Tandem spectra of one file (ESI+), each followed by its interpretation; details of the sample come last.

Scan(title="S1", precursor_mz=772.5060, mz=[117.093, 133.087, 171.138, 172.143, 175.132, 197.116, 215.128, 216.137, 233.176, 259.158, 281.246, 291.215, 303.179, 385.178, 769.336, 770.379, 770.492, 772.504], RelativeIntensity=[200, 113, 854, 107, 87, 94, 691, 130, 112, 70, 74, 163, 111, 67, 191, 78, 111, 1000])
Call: C37H74NO15+; most likely C37H70O15 as [M+NH4]+. No structure assigned. tR 5.9 min.
Assigned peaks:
- m/z 171.138 C10H19O2+
- m/z 175.132 C9H19O3+
- m/z 197.116 C11H17O3+
- m/z 215.128 C11H19O4+
- m/z 216.137 C14H18NO+
- m/z 233.176 C15H23NO+•
- m/z 281.246 C18H33O2+
- m/z 291.215 C15H31O5+
- m/z 303.179 C15H27O6+
- m/z 385.178 C26H25O3+
- m/z 772.504 precursor

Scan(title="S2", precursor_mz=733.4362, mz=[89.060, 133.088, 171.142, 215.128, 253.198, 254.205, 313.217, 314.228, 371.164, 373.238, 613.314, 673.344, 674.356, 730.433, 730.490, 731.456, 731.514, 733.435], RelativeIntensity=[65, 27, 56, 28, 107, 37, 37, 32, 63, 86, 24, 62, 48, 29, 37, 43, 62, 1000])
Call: Small ions: 89.060 C4H9O2+. Often a marker: 89.060 (polyethylene glycol unit); isomers are possible. tR 5.9 min.

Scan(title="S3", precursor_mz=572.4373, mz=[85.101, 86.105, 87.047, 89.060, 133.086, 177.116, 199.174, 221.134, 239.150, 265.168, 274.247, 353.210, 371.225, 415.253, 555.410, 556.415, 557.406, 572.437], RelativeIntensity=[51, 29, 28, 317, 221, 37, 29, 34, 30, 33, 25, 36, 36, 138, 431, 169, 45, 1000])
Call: [M+NH4]+ of C28H58O10; a weak lead is CCCCCCCCCCOCCOCCOCCOCCOCCOCCOCCOCCOCCO or something close to it. Likely class: Organooxygen compounds. tR 5.9 min.
Chance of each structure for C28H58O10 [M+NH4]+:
- CCCCCCCCCCOCCOCCOCCOCCOCCOCCOCCOCCOCCO (50%)
- something else (50%)
Assigned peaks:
- m/z 85.101 C6H13+
- m/z 89.060 C4H9O2+
- m/z 371.225 C16H35O9+
- m/z 415.253 C18H39O10+
- m/z 555.410 C28H59O10+ (loss of NH3)
- m/z 572.437 precursor

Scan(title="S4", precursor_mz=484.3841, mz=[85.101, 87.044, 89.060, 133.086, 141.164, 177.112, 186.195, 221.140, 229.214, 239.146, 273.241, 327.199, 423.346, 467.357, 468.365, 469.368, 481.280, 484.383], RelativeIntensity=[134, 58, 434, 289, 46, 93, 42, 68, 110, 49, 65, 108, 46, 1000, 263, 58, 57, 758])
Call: [M+NH4]+ of C24H50O8; a weak lead is CCCCCCCCCCOCCOCCOCCOCCOCCOCCOCCO or something close to it. tR 6.0 min.
Chance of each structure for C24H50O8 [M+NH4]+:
- CCCCCCCCCCOCCOCCOCCOCCOCCOCCOCCO (56%)
- CC(C)CCCCCCCOCCOCCOCCOCCOCCOCCOCCO (6%)
- something else (38%)
Assigned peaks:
- m/z 85.101 C6H13+
- m/z 87.044 C4H7O2+
- m/z 89.060 C4H9O2+
- m/z 141.164 C10H21+
- m/z 327.199 C14H31O8+
- m/z 467.357 C24H51O8+ (loss of NH3)
- m/z 484.383 precursor

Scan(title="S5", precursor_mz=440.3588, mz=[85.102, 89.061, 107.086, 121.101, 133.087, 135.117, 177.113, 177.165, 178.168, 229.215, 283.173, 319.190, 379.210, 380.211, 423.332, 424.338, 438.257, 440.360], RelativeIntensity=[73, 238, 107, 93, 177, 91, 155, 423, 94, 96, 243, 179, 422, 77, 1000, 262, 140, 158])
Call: Tentative composition C22H50NO7+. This scan alone may not settle the call. tR 6.0 min.

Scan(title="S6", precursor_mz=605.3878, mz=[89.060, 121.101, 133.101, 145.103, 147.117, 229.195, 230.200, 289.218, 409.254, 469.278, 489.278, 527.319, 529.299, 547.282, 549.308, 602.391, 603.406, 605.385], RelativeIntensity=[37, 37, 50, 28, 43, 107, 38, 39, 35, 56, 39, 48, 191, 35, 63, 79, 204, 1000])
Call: Composition C29H58NaO11+; not identified further. Another ion of the same compound would help confirm this. tR 6.0 min.

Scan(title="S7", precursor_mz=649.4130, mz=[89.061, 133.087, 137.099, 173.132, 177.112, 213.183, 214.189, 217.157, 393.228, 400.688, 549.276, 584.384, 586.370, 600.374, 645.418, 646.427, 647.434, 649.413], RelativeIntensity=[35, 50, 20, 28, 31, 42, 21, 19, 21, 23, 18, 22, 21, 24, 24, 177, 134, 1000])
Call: Composition C31H62NaO12+; not identified further. Another ion of the same compound would help confirm this. tR 6.0 min.

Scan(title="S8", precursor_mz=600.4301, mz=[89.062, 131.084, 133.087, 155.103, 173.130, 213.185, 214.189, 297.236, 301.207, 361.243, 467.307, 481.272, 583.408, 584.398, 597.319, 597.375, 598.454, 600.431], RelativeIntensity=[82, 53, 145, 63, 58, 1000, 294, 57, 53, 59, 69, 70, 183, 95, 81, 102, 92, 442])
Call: C29H62NO11+; most likely C29H58O11 as [M+NH4]+. No structure assigned. This scan alone may not settle the call. tR 6.0 min.
Chance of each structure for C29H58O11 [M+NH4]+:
- CCCCCCCCCCC(=O)OCCOCCOCCOCCOCCOCCOCCOCCOCCO (in silico) (17%)
- something else (83%)
Assigned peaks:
- m/z 213.185 C13H25O2+
- m/z 584.398 C28H58NO11+ (loss of CH4)
- m/z 600.431 precursor

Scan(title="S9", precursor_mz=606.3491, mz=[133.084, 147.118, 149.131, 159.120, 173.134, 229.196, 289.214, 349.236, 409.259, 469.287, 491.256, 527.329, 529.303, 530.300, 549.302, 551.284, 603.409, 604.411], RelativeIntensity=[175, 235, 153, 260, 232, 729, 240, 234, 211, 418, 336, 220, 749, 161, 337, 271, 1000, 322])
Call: Tentative composition C29H52NO12+. This scan alone may not settle the call. tR 6.0 min.

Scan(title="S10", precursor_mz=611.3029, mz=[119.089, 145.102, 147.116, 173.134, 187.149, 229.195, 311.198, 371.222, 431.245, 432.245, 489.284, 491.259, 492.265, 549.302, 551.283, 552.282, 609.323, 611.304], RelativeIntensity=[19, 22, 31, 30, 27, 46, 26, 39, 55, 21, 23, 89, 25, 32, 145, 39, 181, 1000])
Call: Tentative composition C29H48NaO12+. This scan alone may not settle the call. tR 6.0 min.

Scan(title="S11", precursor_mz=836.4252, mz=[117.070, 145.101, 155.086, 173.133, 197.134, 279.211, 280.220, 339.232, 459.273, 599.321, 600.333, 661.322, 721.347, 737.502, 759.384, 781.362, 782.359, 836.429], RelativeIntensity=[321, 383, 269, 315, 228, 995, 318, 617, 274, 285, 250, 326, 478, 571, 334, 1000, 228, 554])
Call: Tentative composition C39H66NO18+. Another ion of the same compound would help confirm this. tR 6.1 min.
Assigned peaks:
- m/z 117.070 C9H9+
- m/z 145.101 C11H13+
- m/z 155.086 C12H11+
- m/z 173.133 C13H17+
- m/z 279.211 C21H27+
- m/z 339.232 C23H31O2+
- m/z 459.273 C27H39O6+
- m/z 661.322 C28H53O17+
- m/z 721.347 C33H55NO16+•
- m/z 759.384 C33H61NO18+•
- m/z 836.429 precursor

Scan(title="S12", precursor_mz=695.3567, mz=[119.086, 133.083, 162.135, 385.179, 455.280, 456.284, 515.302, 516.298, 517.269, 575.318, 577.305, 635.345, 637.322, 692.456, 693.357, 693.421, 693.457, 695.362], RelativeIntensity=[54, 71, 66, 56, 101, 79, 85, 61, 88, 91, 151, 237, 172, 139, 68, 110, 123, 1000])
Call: Small ions: 119.086 C9H11+. tR 6.1 min.

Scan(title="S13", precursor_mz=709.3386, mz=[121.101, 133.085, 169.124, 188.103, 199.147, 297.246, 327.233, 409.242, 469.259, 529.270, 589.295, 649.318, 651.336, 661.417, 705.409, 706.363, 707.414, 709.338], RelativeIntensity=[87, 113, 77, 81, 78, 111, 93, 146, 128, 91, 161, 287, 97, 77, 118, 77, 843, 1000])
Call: Tentative composition C34H54NaO14+. This scan alone may not settle the call. tR 6.1 min.

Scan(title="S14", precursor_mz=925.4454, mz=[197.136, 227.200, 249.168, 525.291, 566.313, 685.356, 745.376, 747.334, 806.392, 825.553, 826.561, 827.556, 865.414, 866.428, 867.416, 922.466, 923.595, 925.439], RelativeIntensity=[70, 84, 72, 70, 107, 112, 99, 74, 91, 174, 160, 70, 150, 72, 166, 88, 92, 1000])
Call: Tentative composition C44H70NaO19+. This scan alone may not settle the call. tR 6.1 min.

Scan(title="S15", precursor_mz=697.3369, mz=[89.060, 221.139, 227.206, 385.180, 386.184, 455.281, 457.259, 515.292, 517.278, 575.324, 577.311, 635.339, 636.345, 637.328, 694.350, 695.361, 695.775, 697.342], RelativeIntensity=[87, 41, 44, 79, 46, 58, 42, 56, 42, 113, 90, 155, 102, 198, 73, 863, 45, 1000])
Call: Tentative composition C33H54NaO14+. This scan alone may not settle the call. tR 6.1 min.

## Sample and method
Organism or sample type: Homo sapiens
Mass spectrometer: maXis
Study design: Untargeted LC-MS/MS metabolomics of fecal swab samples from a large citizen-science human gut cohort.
Material: feces
Extract: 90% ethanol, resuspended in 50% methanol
Clinical group: unhealthy (not otherwise specified)
Project: AmericanGut3K dataset
